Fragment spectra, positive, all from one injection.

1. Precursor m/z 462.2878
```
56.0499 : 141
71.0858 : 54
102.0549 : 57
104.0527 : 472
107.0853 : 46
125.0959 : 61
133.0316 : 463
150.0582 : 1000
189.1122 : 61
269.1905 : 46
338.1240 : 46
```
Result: Fragment formulas: 150.0582 C5H12NO2S+, 133.0316 C5H9O2S+, 104.0527 C4H10NS+, 56.0499 C3H6N+. Ion formula probably C23H44NO6S+. Estimated probability 0.72. RT = 3.6 min

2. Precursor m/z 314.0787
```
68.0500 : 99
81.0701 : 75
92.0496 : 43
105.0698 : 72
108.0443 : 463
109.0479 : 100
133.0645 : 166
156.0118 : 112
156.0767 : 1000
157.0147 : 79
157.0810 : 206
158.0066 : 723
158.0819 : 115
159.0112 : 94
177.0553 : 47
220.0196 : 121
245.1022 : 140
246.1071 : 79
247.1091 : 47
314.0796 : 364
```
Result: Fragments with one fitting formula: 156.0767 C6H10N3O2+, 108.0443 C6H6NO+, 105.0698 C8H9+, 81.0701 C6H9+, 68.0500 C4H6N+. Formula: undetermined. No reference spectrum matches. RT = 3.7 min

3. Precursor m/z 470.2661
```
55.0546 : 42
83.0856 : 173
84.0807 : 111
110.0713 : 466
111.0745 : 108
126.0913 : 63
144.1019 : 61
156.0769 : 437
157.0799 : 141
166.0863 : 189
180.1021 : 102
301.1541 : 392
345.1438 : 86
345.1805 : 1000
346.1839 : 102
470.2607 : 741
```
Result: Fragments with one fitting formula: 144.1019 C7H14NO2+, 126.0913 C7H12NO+, 110.0713 C5H8N3+, 84.0807 C5H10N+, 83.0856 C6H11+. Possible markers: 110.0713 (histidine immonium). Formula: undetermined. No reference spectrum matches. RT = 3.7 min

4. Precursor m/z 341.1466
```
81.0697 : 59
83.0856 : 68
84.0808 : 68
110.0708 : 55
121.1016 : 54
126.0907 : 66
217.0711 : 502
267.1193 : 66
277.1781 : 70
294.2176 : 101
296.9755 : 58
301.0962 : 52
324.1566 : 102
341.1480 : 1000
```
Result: Main product ions: 126.0907 C7H12NO+, 84.0808 C5H10N+, 83.0856 C6H11+. Ion formula probably C17H22N2NaO4+. Estimated probability 0.74. RT = 3.5 min

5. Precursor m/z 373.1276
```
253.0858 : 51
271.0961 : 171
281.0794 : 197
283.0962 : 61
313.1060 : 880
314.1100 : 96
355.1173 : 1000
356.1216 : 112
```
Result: Losses from the precursor: H2O to 355.1173, C2H4O2 to 313.1060. Peaks explained: 355.1173 C20H19O6+, 313.1060 C18H17O5+, 281.0794 C17H13O4+. Ion C20H21O7+, likely [M+H]+ of C20H20O7; structure open. Estimated probability 0.88. RT = 3.6 min

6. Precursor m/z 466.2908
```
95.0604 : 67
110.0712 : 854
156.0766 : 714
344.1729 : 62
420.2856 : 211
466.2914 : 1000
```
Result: Losses from the precursor: CH2O2 to 420.2856. Assigned ions: 420.2856 C23H38N3O4+, 156.0766 C6H10N3O2+, 110.0712 C5H8N3+, 95.0604 C5H7N2+. Ion formula probably C24H40N3O6+. Estimated probability 0.64. RT = 3.5 min

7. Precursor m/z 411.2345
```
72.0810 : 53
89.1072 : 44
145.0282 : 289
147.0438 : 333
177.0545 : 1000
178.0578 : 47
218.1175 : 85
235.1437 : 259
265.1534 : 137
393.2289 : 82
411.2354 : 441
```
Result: Ion formula probably C20H36NaO7+. A better scan would help confirm this. Estimated probability 0.72. RT = 3.6 min

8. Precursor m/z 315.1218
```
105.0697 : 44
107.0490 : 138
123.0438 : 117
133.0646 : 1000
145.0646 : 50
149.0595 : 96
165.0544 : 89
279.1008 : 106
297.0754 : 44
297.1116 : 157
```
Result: Losses from the precursor: H2O to 297.1116, 2 H2O to 279.1008. Fragment formulas: 297.1116 C18H17O4+, 133.0646 C9H9O+, 123.0438 C7H7O2+, 107.0490 C7H7O+. [M+H]+ of C18H18O5; a weak lead is 6-Hydroxyenterolactone, O=C1OCC(Cc2cccc(O)c2)C1Cc1cc(O)ccc1O or something close to it. Estimated probability 0.52. RT = 3.6 min.
Structure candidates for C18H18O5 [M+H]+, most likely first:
  5-Hydroxyenterolactone, O=C1OCC(Cc2cccc(O)c2)C1Cc1cc(O)cc(O)c1: 26%
  4'-Hydroxyenterolactone, O=C1OCC(Cc2ccc(O)c(O)c2)C1Cc1cccc(O)c1: 10%
  4-Hydroxyenterolactone, O=C1OCC(Cc2cccc(O)c2)C1Cc1ccc(O)c(O)c1: 8%
  6'-Hydroxyenterolactone, O=C1OCC(Cc2cc(O)ccc2O)C1Cc1cccc(O)c1: 4%
  6-Hydroxyenterolactone, O=C1OCC(Cc2cccc(O)c2)C1Cc1cc(O)ccc1O: 4%
  not listed: 48%

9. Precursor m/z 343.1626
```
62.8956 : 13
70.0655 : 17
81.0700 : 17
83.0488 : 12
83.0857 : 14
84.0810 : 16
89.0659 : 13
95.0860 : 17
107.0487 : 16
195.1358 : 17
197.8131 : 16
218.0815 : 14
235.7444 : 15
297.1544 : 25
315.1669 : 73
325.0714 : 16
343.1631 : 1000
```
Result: Losses from the precursor: CO to 315.1669. Ion formula probably C17H24N2NaO4+. Estimated probability 0.65. RT = 3.7 min

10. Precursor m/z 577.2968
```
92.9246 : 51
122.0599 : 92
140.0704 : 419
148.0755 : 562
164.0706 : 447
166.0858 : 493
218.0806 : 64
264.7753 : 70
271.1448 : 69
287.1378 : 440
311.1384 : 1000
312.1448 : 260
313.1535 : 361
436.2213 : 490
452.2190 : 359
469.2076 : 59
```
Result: Fragments with one fitting formula: 140.0704 C7H10NO2+, 122.0599 C7H8NO+. Formula: undetermined. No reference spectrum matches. RT = 3.7 min

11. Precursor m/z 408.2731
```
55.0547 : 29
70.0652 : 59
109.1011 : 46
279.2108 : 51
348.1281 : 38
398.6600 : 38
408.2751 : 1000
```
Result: Ion formula probably C23H38NO5+. A better scan would help confirm this. Estimated probability 0.69. RT = 3.6 min.
Structure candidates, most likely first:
  Mevastatin, CCC(C)C(=O)OC1CCC=C2C=CC(C)C(CCC3CC(O)CC(=O)O3)C21 as [M+NH4]+: 19%
  CC1(C)CCC(=O)CCCCCCCCCOC(=O)C2CCCCN2C(=O)C1=O as [M+H]+: 3%
  not listed: 78%

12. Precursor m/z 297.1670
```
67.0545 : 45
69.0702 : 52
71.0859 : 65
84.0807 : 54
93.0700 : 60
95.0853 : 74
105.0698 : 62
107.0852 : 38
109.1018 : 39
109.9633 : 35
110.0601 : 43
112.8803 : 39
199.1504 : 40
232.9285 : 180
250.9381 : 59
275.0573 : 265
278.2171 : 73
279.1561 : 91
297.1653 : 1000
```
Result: Losses from the precursor: H2O to 279.1561. Fragments with one fitting formula: 105.0698 C8H9+, 95.0853 C7H11+, 93.0700 C7H9+, 84.0807 C5H10N+, 71.0859 C5H11+. Possible markers: 84.0807 (lysine or pipecolate immonium). Formula: undetermined. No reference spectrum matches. RT = 3.7 min

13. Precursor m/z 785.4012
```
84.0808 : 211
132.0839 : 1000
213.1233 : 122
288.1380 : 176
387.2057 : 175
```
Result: Fragment formulas: 132.0839 C6H14NS+, 84.0808 C5H10N+. Ion formula probably C38H57N8O8S+. Estimated probability 0.80. RT = 3.6 min

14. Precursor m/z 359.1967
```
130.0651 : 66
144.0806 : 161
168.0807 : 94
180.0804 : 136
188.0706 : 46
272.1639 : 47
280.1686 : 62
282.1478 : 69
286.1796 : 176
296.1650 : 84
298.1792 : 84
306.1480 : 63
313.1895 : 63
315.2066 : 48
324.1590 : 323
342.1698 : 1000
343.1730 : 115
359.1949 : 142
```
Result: Losses from the precursor: NH3 to 342.1698, H2O + NH3 to 324.1590. Fragment formulas: 342.1698 C20H24NO4+, 324.1590 C20H22NO3+, 286.1796 C18H24NO2+, 180.0804 C13H10N+, 168.0807 C12H10N+, 144.0806 C10H10N+. Ion C20H27N2O4+, likely [M+H]+ of C20H26N2O4; structure open. Estimated probability 0.90. RT = 3.5 min.
Structure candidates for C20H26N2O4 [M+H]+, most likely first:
  O=C(O)CCCCCCCC1NC(C(=O)O)Cc2c1[nH]c1ccccc21 (in silico): 17%
  not listed: 83%

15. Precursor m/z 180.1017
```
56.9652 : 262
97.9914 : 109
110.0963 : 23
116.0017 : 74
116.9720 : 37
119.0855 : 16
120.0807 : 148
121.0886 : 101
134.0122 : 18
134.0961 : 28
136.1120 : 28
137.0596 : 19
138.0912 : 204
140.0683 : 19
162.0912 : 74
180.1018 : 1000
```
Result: Losses from the precursor: H2O to 162.0912, C2H2O to 138.0912, CO2 to 136.1120, C2H4O2 to 120.0807. Fragments: 162.0912 C10H12NO+, 138.0912 C8H12NO+, 136.1120 C9H14N+, 120.0807 C8H10N+. Composition C10H14NO2+; not identified further. Estimated probability 0.99. RT = 3.7 min

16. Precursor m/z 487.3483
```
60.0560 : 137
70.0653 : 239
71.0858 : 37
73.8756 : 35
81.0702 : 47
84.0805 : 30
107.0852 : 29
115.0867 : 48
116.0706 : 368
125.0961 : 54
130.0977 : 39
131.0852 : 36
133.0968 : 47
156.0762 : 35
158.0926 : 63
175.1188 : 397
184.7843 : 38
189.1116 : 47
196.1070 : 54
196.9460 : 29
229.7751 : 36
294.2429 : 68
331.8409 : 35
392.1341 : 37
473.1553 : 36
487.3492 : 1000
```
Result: Fragments with one fitting formula: 133.0968 C5H13N2O2+, 125.0961 C8H13O+, 116.0706 C5H10NO2+, 115.0867 C5H11N2O+, 70.0653 C4H8N+. Possible markers: 70.0653 (proline immonium). Ranked ion formulas (unconfirmed): C24H47N4O6+ (83% of fragment height). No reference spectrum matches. RT = 3.6 min

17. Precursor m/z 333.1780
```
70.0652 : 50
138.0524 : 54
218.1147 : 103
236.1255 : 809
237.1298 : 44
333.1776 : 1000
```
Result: Assigned ions: 236.1255 C11H19NNaO3+, 218.1147 C11H17NNaO2+, 138.0524 C5H9NNaO2+, 70.0652 C4H8N+. Ion formula probably C16H26N2NaO4+. Estimated probability 0.66. RT = 3.6 min

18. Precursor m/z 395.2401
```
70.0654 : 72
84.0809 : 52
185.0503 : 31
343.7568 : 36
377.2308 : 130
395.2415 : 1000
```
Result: Losses from the precursor: H2O to 377.2308. Fragments with one fitting formula: 84.0809 C5H10N+, 70.0654 C4H8N+. Possible markers: 84.0809 (lysine or pipecolate immonium), 70.0654 (proline immonium). Formula: undetermined. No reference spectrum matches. RT = 3.6 min

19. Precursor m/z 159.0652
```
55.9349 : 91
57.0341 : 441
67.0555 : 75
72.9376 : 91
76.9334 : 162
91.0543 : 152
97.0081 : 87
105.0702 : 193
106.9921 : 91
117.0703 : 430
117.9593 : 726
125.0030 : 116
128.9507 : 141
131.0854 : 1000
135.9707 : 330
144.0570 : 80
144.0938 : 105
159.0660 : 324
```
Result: Ion formula probably C7H11O4+. A better scan would help confirm this. RT = 3.7 min

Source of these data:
Organism or sample type: Mus musculus
Acquired on: Q Exactive
Preparation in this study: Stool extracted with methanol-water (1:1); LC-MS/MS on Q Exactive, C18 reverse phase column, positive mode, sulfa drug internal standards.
Latitude and longitude as deposited: 42.06 N, 87.67 W
Treatment: MV
Material: stool
Sleep: ad libitum
Strain: C57BL/6N
Extract: methanol-water (1:1)
Time: surgery
Method: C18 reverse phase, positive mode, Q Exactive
Dataset: ONR Primary - Stool
Keywords: sleep, GNPS, ONR, Stool, Metabolomics
